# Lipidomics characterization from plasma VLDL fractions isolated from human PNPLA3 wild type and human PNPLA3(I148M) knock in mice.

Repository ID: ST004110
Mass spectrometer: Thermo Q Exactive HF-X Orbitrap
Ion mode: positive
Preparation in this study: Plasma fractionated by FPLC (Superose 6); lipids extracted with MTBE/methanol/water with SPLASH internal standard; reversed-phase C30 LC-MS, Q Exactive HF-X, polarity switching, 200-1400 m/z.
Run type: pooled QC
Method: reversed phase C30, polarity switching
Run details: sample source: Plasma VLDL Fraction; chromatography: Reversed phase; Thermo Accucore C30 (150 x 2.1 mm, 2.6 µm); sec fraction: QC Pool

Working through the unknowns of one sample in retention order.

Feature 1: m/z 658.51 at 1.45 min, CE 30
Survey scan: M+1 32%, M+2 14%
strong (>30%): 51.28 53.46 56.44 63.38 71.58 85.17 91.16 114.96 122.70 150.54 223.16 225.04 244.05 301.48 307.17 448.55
Composition C33H72NO11+; not identified further. This scan alone may not settle the call.

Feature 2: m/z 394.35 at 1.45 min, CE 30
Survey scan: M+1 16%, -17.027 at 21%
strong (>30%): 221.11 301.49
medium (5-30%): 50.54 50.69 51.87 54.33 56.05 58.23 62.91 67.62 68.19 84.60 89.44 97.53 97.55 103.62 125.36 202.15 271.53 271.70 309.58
Composition C21H48NO5+; not identified further. This scan alone may not settle the call.

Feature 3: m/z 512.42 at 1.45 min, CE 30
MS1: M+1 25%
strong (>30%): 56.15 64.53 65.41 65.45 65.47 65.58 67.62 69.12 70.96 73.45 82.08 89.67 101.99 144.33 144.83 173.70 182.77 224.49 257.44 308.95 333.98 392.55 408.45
Composition C26H58NO8+; not identified further. This scan alone may not settle the call.

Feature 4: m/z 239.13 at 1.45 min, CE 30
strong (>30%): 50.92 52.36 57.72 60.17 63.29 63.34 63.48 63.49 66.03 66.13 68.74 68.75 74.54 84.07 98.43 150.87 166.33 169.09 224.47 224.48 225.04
Best ion formula, uncertain: C13H19O4+. This scan alone may not settle the call. The spectrum may be mixed.

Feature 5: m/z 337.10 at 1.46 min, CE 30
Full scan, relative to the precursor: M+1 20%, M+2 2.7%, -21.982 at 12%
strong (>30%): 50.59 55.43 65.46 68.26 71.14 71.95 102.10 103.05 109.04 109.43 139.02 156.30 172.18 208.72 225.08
Composition C18H18NaO5+; not identified further. Another ion of the same compound would help confirm this.

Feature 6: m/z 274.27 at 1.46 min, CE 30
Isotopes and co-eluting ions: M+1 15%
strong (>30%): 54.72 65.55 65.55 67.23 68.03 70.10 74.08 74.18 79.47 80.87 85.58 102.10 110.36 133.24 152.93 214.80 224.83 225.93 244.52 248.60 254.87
Best ion formula, uncertain: C16H36NO2+. This scan alone may not settle the call.

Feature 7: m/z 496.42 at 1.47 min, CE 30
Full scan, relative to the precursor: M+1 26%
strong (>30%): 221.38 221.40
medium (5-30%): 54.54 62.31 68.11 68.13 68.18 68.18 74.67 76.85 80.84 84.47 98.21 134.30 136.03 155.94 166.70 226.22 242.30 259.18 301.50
Composition C26H58NO7+; not identified further. This scan alone may not settle the call.

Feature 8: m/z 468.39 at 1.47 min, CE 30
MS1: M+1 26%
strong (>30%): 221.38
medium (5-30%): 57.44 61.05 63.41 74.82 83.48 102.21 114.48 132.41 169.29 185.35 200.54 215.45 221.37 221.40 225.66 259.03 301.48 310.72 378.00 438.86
Composition C24H54NO7+; not identified further. This scan alone may not settle the call.

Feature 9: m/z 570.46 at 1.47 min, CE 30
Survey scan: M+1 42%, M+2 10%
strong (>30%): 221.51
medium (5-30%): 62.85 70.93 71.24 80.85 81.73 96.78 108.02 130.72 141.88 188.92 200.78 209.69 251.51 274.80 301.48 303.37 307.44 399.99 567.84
Composition C29H64NO9+; not identified further. This scan alone may not settle the call.

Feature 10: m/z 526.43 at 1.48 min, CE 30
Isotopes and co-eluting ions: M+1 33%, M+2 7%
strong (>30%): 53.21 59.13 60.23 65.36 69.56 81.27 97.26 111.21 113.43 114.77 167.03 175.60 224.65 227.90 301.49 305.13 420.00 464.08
Composition C27H60NO8+; not identified further. This scan alone may not settle the call.

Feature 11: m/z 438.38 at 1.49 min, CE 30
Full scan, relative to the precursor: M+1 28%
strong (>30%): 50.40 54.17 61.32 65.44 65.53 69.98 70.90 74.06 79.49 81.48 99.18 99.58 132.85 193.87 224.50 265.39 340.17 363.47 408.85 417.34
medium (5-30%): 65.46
Composition C23H52NO6+; not identified further. This scan alone may not settle the call.

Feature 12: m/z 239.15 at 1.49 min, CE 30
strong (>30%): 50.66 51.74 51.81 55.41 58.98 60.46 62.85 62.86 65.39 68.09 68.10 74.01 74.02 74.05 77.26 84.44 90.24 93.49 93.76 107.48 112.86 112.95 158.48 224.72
Composition C10H23O6+; not identified further. This scan alone may not settle the call. The spectrum may be mixed.

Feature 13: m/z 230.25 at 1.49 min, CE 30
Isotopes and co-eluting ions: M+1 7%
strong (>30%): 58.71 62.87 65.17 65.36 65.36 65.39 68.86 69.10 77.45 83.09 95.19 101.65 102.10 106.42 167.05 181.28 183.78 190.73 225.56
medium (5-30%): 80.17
Best ion formula, uncertain: C14H32NO+. This scan alone may not settle the call.

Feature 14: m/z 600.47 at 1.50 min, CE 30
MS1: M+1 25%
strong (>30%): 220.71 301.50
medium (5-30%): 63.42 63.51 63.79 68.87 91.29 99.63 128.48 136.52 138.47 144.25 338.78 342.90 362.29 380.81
Composition C30H66NO10+; not identified further. This scan alone may not settle the call.

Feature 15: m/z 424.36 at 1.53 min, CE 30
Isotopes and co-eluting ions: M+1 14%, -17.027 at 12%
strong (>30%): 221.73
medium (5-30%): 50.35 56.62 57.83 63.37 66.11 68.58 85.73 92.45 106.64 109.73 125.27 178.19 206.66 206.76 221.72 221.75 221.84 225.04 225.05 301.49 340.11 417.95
Best ion formula, uncertain: C22H50NO6+. This scan alone may not settle the call.

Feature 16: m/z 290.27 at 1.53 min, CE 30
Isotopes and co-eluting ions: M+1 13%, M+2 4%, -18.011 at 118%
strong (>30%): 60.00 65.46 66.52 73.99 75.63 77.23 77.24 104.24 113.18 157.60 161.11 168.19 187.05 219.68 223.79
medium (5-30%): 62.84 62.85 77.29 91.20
Best ion formula, uncertain: C16H36NO3+. Another ion of the same compound would help confirm this.
